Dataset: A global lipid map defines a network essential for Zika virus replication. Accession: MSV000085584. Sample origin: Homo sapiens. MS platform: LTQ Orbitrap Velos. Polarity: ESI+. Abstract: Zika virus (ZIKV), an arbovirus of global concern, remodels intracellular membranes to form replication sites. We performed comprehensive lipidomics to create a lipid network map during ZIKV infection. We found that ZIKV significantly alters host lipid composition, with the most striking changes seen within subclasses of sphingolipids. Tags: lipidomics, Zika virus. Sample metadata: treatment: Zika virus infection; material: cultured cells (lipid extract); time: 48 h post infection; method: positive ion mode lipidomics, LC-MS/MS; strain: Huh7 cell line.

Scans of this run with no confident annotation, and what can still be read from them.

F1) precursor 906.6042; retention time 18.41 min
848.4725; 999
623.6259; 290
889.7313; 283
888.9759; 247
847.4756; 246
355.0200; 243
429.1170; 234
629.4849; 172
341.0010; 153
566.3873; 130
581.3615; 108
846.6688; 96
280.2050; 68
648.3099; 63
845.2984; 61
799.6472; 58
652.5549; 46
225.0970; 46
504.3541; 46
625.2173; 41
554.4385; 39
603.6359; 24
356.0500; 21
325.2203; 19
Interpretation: Ion formula probably C47H89NO13P+. Another ion of the same compound would help confirm this. Much of the strong signal is not assigned to this ion.

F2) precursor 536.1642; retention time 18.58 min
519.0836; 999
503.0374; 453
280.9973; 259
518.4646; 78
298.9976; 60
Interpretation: Reads as siloxane background ion. A better scan would help confirm this. (p = 0.93)

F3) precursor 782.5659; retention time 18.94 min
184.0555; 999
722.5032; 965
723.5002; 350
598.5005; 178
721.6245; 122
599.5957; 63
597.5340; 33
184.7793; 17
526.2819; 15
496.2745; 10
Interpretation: Ion formula probably C44H81NO8P+. A better scan would help confirm this. Much of the strong signal is not assigned to this ion.

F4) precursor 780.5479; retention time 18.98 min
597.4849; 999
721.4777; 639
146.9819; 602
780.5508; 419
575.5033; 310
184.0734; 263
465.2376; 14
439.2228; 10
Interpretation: Ion C42H80NNaO8P+, likely [M+Na]+ of C42H80NO8P; structure open. Likely class: Glycerophospholipids. (p = 0.82).
Peak formulas, by exact mass: 780.5508 precursor; 721.4777 C39H71NaO8P+ loss of C3H9N; 575.5033 C37H67O4+; 146.9819 C2H5NaO4P+

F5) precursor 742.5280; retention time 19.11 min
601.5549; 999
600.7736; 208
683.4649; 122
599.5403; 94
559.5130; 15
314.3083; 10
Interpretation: Ion formula probably C41H75NO8P+. What was isolated is the M+2 isotope of that ion. (p = 0.90)

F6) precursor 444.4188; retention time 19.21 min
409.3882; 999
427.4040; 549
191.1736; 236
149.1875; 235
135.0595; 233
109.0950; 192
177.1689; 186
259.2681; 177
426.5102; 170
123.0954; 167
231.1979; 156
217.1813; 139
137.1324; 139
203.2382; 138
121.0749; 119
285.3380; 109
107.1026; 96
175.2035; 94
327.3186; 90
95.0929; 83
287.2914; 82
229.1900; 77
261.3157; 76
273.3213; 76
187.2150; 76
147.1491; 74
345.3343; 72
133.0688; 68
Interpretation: Ion formula probably C30H54NO+. Much of the strong signal is not assigned to this ion.

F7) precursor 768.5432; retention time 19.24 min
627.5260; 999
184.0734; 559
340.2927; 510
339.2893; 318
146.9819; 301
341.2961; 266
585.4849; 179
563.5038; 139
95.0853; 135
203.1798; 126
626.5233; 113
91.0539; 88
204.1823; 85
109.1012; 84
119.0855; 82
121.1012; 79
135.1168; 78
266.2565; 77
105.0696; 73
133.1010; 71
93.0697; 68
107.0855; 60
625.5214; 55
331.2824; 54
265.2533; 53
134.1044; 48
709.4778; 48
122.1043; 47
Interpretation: Ion formula probably C43H77NO8P+. What was isolated is the M+2 isotope of that ion. (p = 0.90)

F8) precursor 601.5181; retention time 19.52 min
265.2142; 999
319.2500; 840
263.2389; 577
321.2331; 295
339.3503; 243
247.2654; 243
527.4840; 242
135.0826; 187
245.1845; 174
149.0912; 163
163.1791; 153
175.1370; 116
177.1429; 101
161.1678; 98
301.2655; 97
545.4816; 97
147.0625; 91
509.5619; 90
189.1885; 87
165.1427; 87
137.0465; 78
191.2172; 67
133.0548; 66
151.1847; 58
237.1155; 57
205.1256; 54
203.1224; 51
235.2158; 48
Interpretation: Ion formula probably C39H69O4+.

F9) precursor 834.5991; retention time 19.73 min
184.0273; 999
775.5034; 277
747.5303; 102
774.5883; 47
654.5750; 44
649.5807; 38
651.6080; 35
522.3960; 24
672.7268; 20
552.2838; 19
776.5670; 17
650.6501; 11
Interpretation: Ion formula probably C48H85NO8P+.

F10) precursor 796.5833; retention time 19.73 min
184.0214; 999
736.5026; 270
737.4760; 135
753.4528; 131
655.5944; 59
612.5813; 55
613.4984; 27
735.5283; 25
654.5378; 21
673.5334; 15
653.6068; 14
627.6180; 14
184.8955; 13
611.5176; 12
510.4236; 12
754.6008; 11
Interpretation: Ion formula probably C45H83NO8P+.

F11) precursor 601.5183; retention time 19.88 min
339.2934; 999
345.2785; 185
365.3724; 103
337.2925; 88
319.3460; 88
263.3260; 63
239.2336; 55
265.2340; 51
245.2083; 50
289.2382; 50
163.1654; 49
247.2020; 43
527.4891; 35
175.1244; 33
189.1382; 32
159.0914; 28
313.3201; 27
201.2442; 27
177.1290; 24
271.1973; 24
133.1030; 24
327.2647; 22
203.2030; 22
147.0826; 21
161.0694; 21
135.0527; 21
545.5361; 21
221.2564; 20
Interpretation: Ion formula probably C39H69O4+. Much of the strong signal is not assigned to this ion.

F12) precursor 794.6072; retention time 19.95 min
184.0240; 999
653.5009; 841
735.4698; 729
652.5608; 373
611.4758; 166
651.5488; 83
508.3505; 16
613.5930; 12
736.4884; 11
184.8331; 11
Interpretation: Ion formula probably C46H85NO7P+. A better scan would help confirm this. Much of the strong signal is not assigned to this ion.

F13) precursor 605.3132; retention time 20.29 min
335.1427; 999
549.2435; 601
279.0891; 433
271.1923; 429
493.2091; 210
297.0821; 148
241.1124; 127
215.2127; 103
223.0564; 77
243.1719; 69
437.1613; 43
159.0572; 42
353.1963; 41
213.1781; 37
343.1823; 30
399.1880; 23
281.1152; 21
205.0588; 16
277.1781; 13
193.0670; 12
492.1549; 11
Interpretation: Ion formula C33H51O6P2+; adduct and structure open. A better scan would help confirm this.

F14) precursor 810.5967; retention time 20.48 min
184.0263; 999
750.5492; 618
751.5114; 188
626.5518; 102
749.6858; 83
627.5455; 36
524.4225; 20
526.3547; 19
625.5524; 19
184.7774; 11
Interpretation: Ion formula probably C46H85NO8P+. A better scan would help confirm this. Much of the strong signal is not assigned to this ion.

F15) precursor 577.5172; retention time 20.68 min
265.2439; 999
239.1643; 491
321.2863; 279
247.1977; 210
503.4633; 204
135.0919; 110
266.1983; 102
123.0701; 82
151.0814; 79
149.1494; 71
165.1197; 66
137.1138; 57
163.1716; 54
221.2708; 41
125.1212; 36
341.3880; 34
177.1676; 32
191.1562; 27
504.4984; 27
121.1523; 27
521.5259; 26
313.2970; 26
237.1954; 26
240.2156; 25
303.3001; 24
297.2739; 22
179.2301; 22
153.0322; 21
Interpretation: Ion formula probably C37H69O4+. A better scan would help confirm this.

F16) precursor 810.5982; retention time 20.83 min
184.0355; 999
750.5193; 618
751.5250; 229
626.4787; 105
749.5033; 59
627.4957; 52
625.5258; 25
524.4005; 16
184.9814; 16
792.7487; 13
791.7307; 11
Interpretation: Ion formula probably C46H85NO8P+.

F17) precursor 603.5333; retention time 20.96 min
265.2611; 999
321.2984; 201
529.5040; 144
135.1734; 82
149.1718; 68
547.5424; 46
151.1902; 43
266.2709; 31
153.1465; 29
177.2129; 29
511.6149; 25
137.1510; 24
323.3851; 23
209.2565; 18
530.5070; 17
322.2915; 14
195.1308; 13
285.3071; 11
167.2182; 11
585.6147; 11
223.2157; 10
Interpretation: Ion formula C39H71O4+; adduct and structure open. A better scan would help confirm this. Much of the strong signal is not assigned to this ion.

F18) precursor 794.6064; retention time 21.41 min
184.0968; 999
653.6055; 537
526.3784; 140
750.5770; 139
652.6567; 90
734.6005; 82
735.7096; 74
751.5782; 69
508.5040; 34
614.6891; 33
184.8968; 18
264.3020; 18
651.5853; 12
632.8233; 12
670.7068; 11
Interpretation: Ion formula probably C46H85NO7P+. A better scan would help confirm this. (p = 0.76).
Peak formulas, by exact mass: 750.5770 C44H81NO6P+ loss of C2H4O; 526.3784 C30H55O5P+•; 184.0968 C9H14NO3+

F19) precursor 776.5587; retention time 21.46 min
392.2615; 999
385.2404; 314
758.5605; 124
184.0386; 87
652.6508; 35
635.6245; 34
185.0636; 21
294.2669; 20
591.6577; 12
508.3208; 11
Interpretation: Ion formula C45H79NO7P+; adduct and structure open. A better scan would help confirm this. (p = 0.97).
Peak formulas, by exact mass: 385.2404 C27H31NO+•; 184.0386 C11H6NO2+
